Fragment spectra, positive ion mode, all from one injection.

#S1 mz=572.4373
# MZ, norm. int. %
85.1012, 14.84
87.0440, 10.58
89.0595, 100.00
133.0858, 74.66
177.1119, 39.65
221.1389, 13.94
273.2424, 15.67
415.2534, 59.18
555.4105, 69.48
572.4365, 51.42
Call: Tentatively CCCCCCCCCCOCCOCCOCCOCCOCCOCCOCCOCCOCCO or a related isomer (C28H58O10, [M+NH4]+). Likely class: Organooxygen compounds. Confidence 0.54. Observed at 640 s.
Chance of each structure for C28H58O10 [M+NH4]+: CCCCCCCCCCOCCOCCOCCOCCOCCOCCOCCOCCOCCO (54%); CC(C)CCCCCCCOCCOCCOCCOCCOCCOCCOCCOCCOCCO (4%); none of these (42%)
Fragment ions: 85.1012 C6H13+; 87.0440 C4H7O2+; 89.0595 C4H9O2+; 133.0858 C6H13O3+; 177.1119 C8H17O4+; 221.1389 C10H21O5+; 273.2424 C16H33O3+; 415.2534 C18H39O10+ loss of C10H23N; 555.4105 C28H59O10+ loss of NH3; 572.4365 C28H62NO10+ precursor

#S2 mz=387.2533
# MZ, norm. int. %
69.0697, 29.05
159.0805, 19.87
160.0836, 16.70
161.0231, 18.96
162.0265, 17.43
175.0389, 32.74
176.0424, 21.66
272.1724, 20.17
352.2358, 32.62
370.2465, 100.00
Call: Tentative composition C24H35O4+. Some main peaks are unassigned, so the spectrum may be mixed. Observed at 641 s.

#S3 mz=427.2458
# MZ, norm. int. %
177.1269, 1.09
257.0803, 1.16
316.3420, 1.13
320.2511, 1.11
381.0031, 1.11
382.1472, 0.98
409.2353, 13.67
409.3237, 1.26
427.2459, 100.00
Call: Tentative composition C24H36NaO5+. Confidence 0.61. Observed at 641 s.
Fragment ions: 177.1269 C12H17O+; 409.2353 C24H34NaO4+ loss of H2O; 427.2459 C24H36NaO5+ precursor

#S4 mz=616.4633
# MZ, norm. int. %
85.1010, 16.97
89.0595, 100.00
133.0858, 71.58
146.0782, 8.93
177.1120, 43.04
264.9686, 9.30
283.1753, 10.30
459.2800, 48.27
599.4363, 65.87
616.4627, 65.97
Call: Tentatively CCCCCCCCCCOCCOCCOCCOCCOCCOCCOCCOCCOCCOCCO or a related isomer (C30H62O11, [M+NH4]+). Likely class: Organooxygen compounds. Confidence 0.55. Observed at 643 s.
Chance of each structure for C30H62O11 [M+NH4]+: CCCCCCCCCCOCCOCCOCCOCCOCCOCCOCCOCCOCCOCCO (55%); none of these (45%)
Fragment ions: 85.1010 C6H13+; 89.0595 C4H9O2+; 133.0858 C6H13O3+; 177.1120 C8H17O4+; 283.1753 C12H27O7+; 459.2800 C20H43O11+ loss of C10H23N; 599.4363 C30H63O11+ loss of NH3; 616.4627 C30H66NO11+ precursor

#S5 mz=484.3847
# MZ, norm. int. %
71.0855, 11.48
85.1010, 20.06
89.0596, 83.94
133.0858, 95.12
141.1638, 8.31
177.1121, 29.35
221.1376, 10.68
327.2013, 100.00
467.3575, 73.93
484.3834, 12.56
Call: Tentatively CCCCCCCCCCOCCOCCOCCOCCOCCOCCOCCO or a related isomer (C24H50O8, [M+NH4]+). Likely class: Organooxygen compounds. Confidence 0.62. Observed at 643 s.
Chance of each structure for C24H50O8 [M+NH4]+: CCCCCCCCCCOCCOCCOCCOCCOCCOCCOCCO (62%); none of these (38%)
Fragment ions: 71.0855 C5H11+; 85.1010 C6H13+; 89.0596 C4H9O2+; 133.0858 C6H13O3+; 141.1638 C10H21+; 177.1121 C8H17O4+; 221.1376 C10H21O5+; 327.2013 C14H31O8+ loss of C10H23N; 467.3575 C24H51O8+ loss of NH3; 484.3834 C24H54NO8+ precursor

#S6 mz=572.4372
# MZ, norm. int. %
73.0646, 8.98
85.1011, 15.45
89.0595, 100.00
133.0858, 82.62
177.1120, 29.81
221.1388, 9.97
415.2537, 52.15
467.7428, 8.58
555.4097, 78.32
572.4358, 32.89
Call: Likely formula C28H58O10 ([M+NH4]+, ion C28H62NO10+). Confidence 0.88. Observed at 644 s.
Chance of each structure for C28H58O10 [M+NH4]+: CCCCCCCCCCOCCOCCOCCOCCOCCOCCOCCOCCOCCO (36%); CC(C)CCCCCCCOCCOCCOCCOCCOCCOCCOCCOCCOCCO (4%); CCCCCCC(CCC)OCCOCCOCCOCCOCCOCCOCCOCCOCCO (3%); CCCCCCCCC(C)OCCOCCOCCOCCOCCOCCOCCOCCOCCO (in silico) (3%); none of these (54%)
Fragment ions: 73.0646 C4H9O+; 85.1011 C6H13+; 89.0595 C4H9O2+; 133.0858 C6H13O3+; 177.1120 C8H17O4+; 221.1388 C10H21O5+; 415.2537 C18H39O10+ loss of C10H23N; 555.4097 C28H59O10+ loss of NH3; 572.4358 C28H62NO10+ precursor

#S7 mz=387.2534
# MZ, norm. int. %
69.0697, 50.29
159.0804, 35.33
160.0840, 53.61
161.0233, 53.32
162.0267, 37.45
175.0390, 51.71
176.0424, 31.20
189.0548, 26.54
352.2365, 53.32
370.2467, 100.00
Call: Tentative composition C24H35O4+. Observed at 645 s.

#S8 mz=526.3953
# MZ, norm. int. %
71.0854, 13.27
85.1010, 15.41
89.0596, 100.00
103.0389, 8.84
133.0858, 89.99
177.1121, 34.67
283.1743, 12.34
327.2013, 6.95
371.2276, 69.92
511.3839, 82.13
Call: Likely formula C26H52O9 ([M+NH4]+, ion C26H56NO9+). A better scan would help confirm this. Confidence 0.85. Observed at 646 s.
Chance of each structure for C26H52O9 [M+NH4]+: CCCCCCCCCCCCOCCOCCOCCOCCOCCOCCOCC(=O)O (12%); none of these (88%)
Fragment ions: 71.0854 C5H11+; 85.1010 C6H13+; 89.0596 C4H9O2+; 103.0389 C4H7O3+; 133.0858 C6H13O3+; 177.1121 C8H17O4+; 283.1743 C12H27O7+; 327.2013 C14H31O8+ loss of C12H25NO; 371.2276 C16H35O9+ loss of C10H21N

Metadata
Instrument: Orbitrap Fusion Lumos
Method: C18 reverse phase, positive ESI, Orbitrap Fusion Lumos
Run type: blank
Study: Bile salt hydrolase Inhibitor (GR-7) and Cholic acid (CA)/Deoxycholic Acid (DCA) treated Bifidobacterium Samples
